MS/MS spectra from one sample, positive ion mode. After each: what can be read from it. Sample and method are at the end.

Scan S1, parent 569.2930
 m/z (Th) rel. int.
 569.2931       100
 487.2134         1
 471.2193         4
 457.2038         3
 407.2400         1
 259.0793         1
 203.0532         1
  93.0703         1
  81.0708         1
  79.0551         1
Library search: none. No confident formula. Losses from the precursor: C6H10O5 to 407.2400. Small ions: 93.0703 C7H9+. Collision energy 27.5.

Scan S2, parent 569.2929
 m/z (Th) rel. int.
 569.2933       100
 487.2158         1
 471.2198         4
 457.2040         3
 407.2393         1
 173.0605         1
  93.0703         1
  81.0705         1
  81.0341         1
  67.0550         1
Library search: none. No confident formula. Losses from the precursor: C6H10O5 to 407.2393. Small ions: 93.0703 C7H9+. Collision energy 27.5.

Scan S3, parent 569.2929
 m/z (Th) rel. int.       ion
 569.2930       100 C27H46NaO11+ (precursor)
 471.2202         5 C21H36NaO10+ (loss of C6H10O)
 457.2049         3 C20H34NaO10+
 407.2411         1 C21H36NaO6+
  93.0703         1   C7H9+
  91.0548         1   C7H7+
  81.0705         1   C6H9+
  81.0342         1  C5H5O+
  67.0548         1   C5H7+
  55.0550         1   C4H7+
Best ion formula, uncertain: C27H46NaO11+. This spectrum alone may not be enough to confirm it. Estimated probability 0.78. Collision energy 27.5.

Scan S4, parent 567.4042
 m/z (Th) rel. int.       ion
 567.4036        55 C36H55O5+ (precursor)
 119.0862        73  C9H11+
 109.1016        77  C8H13+
 107.0857        69  C8H11+
 105.0704        70   C8H9+
  95.0859       100  C7H11+
  93.0702        79   C7H9+
  91.0547        62   C7H7+
  81.0707        82   C6H9+
  67.0551        67   C5H7+
Best ion formula, uncertain: C36H55O5+. Estimated probability 0.80. Collision energy 27.5.

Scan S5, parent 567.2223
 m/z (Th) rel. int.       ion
 351.1232        22 C21H19O5+
 341.1386        15 C20H21O5+
 339.1227        32 C20H19O5+
 307.0958        14 C19H15O4+
 191.0701        19 C11H11O3+
 187.0755        20 C12H11O2+
 175.0754        23 C11H11O2+
 167.0704       100 C9H11O3+
 161.0600        14 C10H9O2+
 153.0547        29 C8H9O3+
Best ion formula, uncertain: C31H35O10+. Estimated probability 0.77. Collision energy 27.5.

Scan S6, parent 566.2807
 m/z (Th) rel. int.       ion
 224.1646        86 C13H22NO2+
 206.1540        82 C13H20NO+
 188.1437        19 C13H18N+
 165.1277        19 C11H17O+
 150.0912        30 C9H12NO+
 109.0651       100  C7H9O+
  85.0290        35 C4H5O2+
  82.0658        92  C5H8N+
  68.0502        28  C4H6N+
  55.0552        26   C4H7+
Likely formula C25H43NO13 ([M+H]+, ion C25H44NO13+). Estimated probability 0.83. Collision energy 27.5.

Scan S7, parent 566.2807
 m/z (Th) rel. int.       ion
 224.1645        71 C13H22NO2+
 206.1539        89 C13H20NO+
 188.1431        26 C13H18N+
 150.0915        22 C9H12NO+
 109.0652       100  C7H9O+
 107.0858        30  C8H11+
  85.0291        40 C4H5O2+
  82.0658        92  C5H8N+
  68.0503        24  C4H6N+
  55.0551        34   C4H7+
Likely formula C25H43NO13 ([M+H]+, ion C25H44NO13+). Estimated probability 0.83. Collision energy 27.5.

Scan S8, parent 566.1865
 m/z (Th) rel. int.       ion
 301.1072         9 C17H17O5+
 191.0701         6 C11H11O3+
 165.0547       100 C9H9O3+
 161.0597        13 C10H9O2+
 147.0438         8 C9H7O2+
 135.0441         7 C8H7O2+
 133.0648        12  C9H9O+
 127.0390         7 C6H7O3+
 123.0442        35 C7H7O2+
  85.0290        11 C4H5O2+
Best ion formula, uncertain: C26H32NO13+. Estimated probability 0.84. Collision energy 27.5.

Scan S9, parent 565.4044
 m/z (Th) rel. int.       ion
 565.4044       100 C40H53O2+ (precursor)
 157.1014        43 C12H13+
 145.1011        44 C11H13+
 133.1013        38 C10H13+
 121.1014        47  C9H13+
 119.0859        64  C9H11+
 107.0860        37  C8H11+
 105.0704        60   C8H9+
  93.0704        47   C7H9+
  81.0705        42   C6H9+
[M+H]+ of C40H52O2; a weak lead is CC(C#CC1=C(C)CC(O)CC1(C)C)=CC=CC(C)=CC=CC=C(C)C=CC=C(C)C#CC1C(C)=CC(O)CC1(C)C or something close to it. Likely class: Prenol lipids. Estimated probability 0.51. Collision energy 27.5.
Ranked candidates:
  violaxanthin, CC(C=CC=C(C)C=CC12OC1(C)CC(O)CC2(C)C)=CC=CC=C(C)C=CC=C(C)C=CC12OC1(C)CC(O)CC2(C)C as [M+H-2H2O]+ 5%
  CC(C#CC1=C(C)CC(O)CC1(C)C)=CC=CC(C)=CC=CC=C(C)C=CC=C(C)C#CC1C(C)=CC(O)CC1(C)C as [M+H]+ 5%
  not listed 90%

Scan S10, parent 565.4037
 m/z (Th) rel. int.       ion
 565.4052       100 C40H53O2+ (precursor)
 157.1017        32 C12H13+
 145.1013        40 C11H13+
 133.1013        37 C10H13+
 121.1014        41  C9H13+
 119.0859        57  C9H11+
 107.0858        30  C8H11+
 105.0703        50   C8H9+
  93.0705        38   C7H9+
  81.0706        31   C6H9+
[M+H]+ of C40H52O2; a weak lead is CC(C#CC1=C(C)CC(O)CC1(C)C)=CC=CC(C)=CC=CC=C(C)C=CC=C(C)C#CC1C(C)=CC(O)CC1(C)C or something close to it. Likely class: Prenol lipids. Estimated probability 0.51. Collision energy 27.5.
Ranked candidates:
  violaxanthin, CC(C=CC=C(C)C=CC12OC1(C)CC(O)CC2(C)C)=CC=CC=C(C)C=CC=C(C)C=CC12OC1(C)CC(O)CC2(C)C as [M+H-2H2O]+ 5%
  CC(C#CC1=C(C)CC(O)CC1(C)C)=CC=CC(C)=CC=CC=C(C)C=CC=C(C)C#CC1C(C)=CC(O)CC1(C)C as [M+H]+ 5%
  not listed 90%

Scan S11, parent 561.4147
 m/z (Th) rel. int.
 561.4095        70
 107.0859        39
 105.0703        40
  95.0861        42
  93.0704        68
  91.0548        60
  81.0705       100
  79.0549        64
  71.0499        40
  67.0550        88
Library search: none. No confident formula. Small ions: 107.0859 C8H11+, 105.0703 C8H9+, 95.0861 C7H11+, 93.0704 C7H9+, 91.0548 C7H7+. Commonly read as 91.0548 (benzyl or tropylium), though other structures fit. Collision energy 27.5.

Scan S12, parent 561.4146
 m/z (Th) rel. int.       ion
 561.4156        44 C34H57O6+ (precursor)
 107.0859        40  C8H11+
 105.0703        38   C8H9+
  95.0860        44  C7H11+
  93.0704        67   C7H9+
  91.0547        54   C7H7+
  81.0706       100   C6H9+
  79.0549        61   C6H7+
  71.0499        44  C4H7O+
  67.0550        85   C5H7+
Best ion formula, uncertain: C34H57O6+. Estimated probability 0.59. Collision energy 27.5.

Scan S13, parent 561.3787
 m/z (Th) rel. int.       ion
 543.3685        64 C33H51O6+ (loss of H2O)
 119.0858        60  C9H11+
 105.0703        70   C8H9+
  95.0861        53  C7H11+
  93.0704        74   C7H9+
  91.0548        79   C7H7+
  81.0705        86   C6H9+
  79.0549        66   C6H7+
  67.0550       100   C5H7+
  55.0551        46   C4H7+
Likely formula C33H52O7 ([M+H]+, ion C33H53O7+). Estimated probability 0.76. Collision energy 27.5.

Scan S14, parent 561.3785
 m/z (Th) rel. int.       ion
 543.3691        67 C33H51O6+ (loss of H2O)
 131.0857        46 C10H11+
 119.0858        55  C9H11+
 105.0703        72   C8H9+
  95.0860        52  C7H11+
  93.0704        71   C7H9+
  91.0548        85   C7H7+
  81.0706        98   C6H9+
  79.0549        75   C6H7+
  67.0550       100   C5H7+
Likely formula C33H52O7 ([M+H]+, ion C33H53O7+). Estimated probability 0.76. Collision energy 27.5.

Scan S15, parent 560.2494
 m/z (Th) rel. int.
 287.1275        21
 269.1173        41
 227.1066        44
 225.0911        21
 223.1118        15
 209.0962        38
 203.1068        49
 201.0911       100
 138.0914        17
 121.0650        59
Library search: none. Formula candidates: C29H38NO10+ 0.80. Assuming C29H38NO10+: main product ions: 287.1275 C17H19O4+, 269.1173 C17H17O3+, 227.1066 C15H15O2+, 225.0911 C15H13O2+, 223.1118 C16H15O+, 209.0962 C15H13O+, 203.1068 C13H15O2+, 201.0911 C13H13O2+, 121.0650 C8H9O+. Collision energy 27.5.

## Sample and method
Study organism: Indigofera bungeana
Mass spectrometer: Q Exactive
Title: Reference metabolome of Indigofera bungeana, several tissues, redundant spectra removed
